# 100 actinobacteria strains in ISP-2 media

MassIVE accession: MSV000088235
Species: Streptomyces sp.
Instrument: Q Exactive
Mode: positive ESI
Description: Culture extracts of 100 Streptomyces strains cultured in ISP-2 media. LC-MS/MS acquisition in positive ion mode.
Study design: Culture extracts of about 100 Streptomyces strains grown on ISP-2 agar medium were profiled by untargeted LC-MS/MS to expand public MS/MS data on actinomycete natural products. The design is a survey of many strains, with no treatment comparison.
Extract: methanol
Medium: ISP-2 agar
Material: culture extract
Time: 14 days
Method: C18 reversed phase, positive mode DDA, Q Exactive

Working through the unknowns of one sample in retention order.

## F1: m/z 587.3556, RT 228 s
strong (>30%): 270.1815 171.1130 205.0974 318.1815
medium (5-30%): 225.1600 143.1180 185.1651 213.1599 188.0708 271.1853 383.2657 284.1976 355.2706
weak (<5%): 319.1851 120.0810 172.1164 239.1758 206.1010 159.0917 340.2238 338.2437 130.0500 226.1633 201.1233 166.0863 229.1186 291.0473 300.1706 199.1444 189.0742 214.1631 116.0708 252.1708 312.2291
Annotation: Likely formula C30H46N6O6 ([M+H]+, ion C30H47N6O6+).
Annotated peaks: 143.1180: C7H15N2O+; 171.1130: C8H15N2O2+; 185.1651: C10H21N2O+; 188.0708: C11H10NO2+; 205.0974: C11H13N2O2+; 213.1599: C11H21N2O2+; 225.1600: C12H21N2O2+; 270.1815: C13H24N3O3+; 284.1976: C14H26N3O3+; 318.1815: C17H24N3O3+; 355.2706: C18H35N4O3+; 383.2657: C19H35N4O4+

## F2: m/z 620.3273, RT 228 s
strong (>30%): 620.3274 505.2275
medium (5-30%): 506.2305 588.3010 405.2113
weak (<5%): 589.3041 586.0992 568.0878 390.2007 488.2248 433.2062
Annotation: Tentative formulas, best first: C29H50NO13+ 0.46. Precursor loses CH4O to 588.3010.

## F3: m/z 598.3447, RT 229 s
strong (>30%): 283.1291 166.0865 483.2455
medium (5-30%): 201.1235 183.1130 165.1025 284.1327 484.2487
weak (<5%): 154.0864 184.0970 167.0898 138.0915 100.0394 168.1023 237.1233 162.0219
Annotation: Tentative formulas, best first: C28H48N5O9+ 0.86. Top candidate: [M+H]+ of C28H47N5O9. Assuming C28H48N5O9+: assigned ions: 483.2455 C22H35N4O8+, 283.1291 C13H19N2O5+, 201.1235 C9H17N2O3+, 183.1130 C9H15N2O2+, 166.0865 C9H12NO2+, 165.1025 C9H13N2O+.

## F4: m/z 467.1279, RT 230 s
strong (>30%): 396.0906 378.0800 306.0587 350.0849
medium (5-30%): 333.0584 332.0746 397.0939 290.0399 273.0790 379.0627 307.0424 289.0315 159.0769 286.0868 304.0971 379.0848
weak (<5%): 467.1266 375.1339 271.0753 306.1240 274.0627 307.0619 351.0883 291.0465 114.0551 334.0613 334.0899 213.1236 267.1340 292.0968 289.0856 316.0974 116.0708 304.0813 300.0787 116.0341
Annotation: Tentative formulas, best first: C24H23N2O6S+ 0.22. Small ions: 159.0769 C6H11N2O3+.

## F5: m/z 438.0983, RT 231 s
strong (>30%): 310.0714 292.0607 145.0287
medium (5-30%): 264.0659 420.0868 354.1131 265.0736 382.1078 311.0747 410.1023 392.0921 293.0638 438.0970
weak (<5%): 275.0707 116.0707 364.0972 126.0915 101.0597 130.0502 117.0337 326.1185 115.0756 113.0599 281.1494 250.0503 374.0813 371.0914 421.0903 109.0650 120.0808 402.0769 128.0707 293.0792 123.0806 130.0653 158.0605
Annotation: Tentative formulas, best first: C26H16NO6+ 0.77; C21H21NNaO6S+ 0.18. Top candidate: [M+H]+ of C26H15NO6. Assuming C26H16NO6+: fragments: 420.0868 C26H14NO5+, 410.1023 C25H16NO5+, 392.0921 C25H14NO4+, 382.1078 C24H16NO4+, 364.0972 C24H14NO3+, 354.1131 C23H16NO3+, 292.0607 C17H10NO4+, 275.0707 C18H11O3+, 264.0659 C16H10NO3+, 145.0287 C9H5O2+. Precursor loses H2O to 420.0868.

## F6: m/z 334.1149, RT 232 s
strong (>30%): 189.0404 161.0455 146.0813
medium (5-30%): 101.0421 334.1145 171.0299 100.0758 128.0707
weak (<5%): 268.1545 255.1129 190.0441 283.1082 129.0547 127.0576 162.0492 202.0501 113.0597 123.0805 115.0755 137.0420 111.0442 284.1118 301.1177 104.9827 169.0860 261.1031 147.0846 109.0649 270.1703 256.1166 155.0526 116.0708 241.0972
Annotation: Tentative composition C14H24NO4S2+.
Annotated peaks: 100.0758: C5H10NO+; 101.0421: C5H9S+; 128.0707: C6H10NO2+; 146.0813: C6H12NO3+; 161.0455: C7H13S2+; 171.0299: C8H11S2+; 189.0404: C8H13OS2+; 268.1545: C14H22NO4+; 334.1145: precursor

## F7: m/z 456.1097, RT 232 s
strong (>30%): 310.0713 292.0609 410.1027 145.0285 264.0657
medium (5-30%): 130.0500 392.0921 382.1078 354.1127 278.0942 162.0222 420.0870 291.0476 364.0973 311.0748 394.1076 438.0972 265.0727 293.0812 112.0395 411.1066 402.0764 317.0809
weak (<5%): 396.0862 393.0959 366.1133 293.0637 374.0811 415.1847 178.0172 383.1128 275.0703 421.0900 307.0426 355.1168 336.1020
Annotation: Tentative formulas, best first: C21H23NNaO7S+ 0.12. Small ions: 130.0500 C5H8NO3+, 112.0395 C5H6NO2+.

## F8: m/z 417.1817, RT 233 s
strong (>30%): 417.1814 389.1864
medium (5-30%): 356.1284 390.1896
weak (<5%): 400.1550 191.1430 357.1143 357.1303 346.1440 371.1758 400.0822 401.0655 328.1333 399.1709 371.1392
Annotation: Tentative formulas, best first: C25H25N2O4+ 0.82. Top candidate: [M+H]+ of C25H24N2O4. Assuming C25H25N2O4+: fragment formulas: 400.1550 C25H22NO4+, 389.1864 C24H25N2O3+, 356.1284 C23H18NO3+, 191.1430 C13H19O+. Precursor loses CO to 389.1864.

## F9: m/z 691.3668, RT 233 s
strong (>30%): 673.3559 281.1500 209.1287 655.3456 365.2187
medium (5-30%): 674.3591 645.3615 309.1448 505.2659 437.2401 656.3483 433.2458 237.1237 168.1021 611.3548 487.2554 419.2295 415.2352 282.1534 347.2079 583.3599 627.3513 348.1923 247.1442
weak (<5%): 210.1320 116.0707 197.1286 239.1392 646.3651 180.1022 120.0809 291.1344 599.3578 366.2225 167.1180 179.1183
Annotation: Precursor loses H2O to 673.3559, 2 H2O to 655.3456, CH2O2 to 645.3615. Small ions: 168.1021 C9H14NO2+.

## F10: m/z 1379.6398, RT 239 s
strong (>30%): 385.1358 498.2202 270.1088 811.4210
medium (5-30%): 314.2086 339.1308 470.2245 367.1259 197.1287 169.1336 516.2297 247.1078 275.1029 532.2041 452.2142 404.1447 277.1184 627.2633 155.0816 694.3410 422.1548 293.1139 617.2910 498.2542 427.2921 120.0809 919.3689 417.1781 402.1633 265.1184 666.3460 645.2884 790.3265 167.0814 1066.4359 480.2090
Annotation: Small ions: 169.1336 C9H17N2O+, 167.0814 C8H11N2O2+, 155.0816 C7H11N2O2+, 120.0809 C8H10N+.

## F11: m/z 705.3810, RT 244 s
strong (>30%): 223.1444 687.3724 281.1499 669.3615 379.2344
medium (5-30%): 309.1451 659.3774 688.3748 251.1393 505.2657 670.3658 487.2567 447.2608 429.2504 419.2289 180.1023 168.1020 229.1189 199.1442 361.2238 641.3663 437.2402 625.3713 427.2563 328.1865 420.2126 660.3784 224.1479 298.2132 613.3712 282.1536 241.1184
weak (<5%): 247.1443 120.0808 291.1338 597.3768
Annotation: Precursor loses 2 H2O to 669.3615. Small ions: 168.1020 C9H14NO2+.

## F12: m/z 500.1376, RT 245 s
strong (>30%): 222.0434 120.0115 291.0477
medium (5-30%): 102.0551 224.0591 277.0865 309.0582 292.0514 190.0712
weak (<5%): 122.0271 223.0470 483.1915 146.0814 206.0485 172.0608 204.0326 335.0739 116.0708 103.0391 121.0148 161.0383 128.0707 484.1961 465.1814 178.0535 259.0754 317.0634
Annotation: Tentative formulas, best first: C25H26NO8S+ 0.43. Small ions: 102.0551 C4H8NO2+.

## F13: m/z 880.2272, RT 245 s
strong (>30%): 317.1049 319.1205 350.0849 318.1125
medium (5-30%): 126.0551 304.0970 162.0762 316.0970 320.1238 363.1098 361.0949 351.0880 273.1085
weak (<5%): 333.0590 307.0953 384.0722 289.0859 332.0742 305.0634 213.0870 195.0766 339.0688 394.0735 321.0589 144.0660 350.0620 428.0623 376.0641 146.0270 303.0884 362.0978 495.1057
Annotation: Small ions: 162.0762 C6H12NO4+, 126.0551 C6H8NO2+.

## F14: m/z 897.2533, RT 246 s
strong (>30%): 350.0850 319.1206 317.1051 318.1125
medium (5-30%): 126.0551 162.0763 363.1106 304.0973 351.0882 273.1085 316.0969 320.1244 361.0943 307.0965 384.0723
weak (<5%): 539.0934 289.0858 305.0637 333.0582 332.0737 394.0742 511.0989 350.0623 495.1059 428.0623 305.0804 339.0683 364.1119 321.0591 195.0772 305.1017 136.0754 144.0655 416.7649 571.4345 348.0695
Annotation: Small ions: 162.0763 C6H12NO4+, 126.0551 C6H8NO2+.

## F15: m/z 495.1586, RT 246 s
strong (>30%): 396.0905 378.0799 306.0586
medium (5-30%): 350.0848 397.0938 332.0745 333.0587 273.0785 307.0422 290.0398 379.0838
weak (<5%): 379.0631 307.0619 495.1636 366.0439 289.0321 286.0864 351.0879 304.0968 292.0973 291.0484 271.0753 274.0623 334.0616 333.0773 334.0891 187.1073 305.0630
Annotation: Tentative formulas, best first: C26H27N2O6S+ 0.52. Top candidate: [M+H]+ of C26H26N2O6S. Assuming C26H27N2O6S+: fragments: 396.0905 C21H18NO5S+, 379.0631 C21H15O5S+, 378.0799 C21H16NO4S+, 350.0848 C20H16NO3S+, 333.0587 C20H13O3S+, 332.0745 C20H14NO2S+, 307.0422 C18H11O3S+, 306.0586 C18H12NO2S+.
